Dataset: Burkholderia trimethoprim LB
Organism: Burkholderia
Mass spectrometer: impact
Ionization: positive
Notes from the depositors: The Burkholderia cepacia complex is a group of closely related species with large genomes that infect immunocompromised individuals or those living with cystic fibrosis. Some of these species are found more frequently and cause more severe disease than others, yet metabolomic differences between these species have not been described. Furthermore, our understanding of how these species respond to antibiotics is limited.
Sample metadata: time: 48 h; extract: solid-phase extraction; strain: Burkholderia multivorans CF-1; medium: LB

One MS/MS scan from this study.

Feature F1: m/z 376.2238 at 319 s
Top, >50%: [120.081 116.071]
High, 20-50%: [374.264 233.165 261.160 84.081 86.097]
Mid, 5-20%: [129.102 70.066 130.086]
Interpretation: Main product ions: 261.160 C15H21N2O2+, 233.165 C14H21N2O+, 120.081 C8H10N+, 116.071 C5H10NO2+. Tentatively Phe-Leu-Pro, CC(C)CC(NC(=O)C(N)Cc1ccccc1)C(=O)N1CCCC1C(=O)O or a related isomer (C20H29N3O4, [M+H]+). Likely class: Carboxylic acids and derivatives. Estimated probability 0.51.
Structure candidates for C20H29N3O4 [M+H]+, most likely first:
- 16% Phe-Leu-Pro, CC(C)CC(NC(=O)C(N)Cc1ccccc1)C(=O)N1CCCC1C(=O)O
- 12% Phe-Ile-Pro, CCC(C)C(NC(=O)C(N)Cc1ccccc1)C(=O)N1CCCC1C(=O)O
- 72% something else
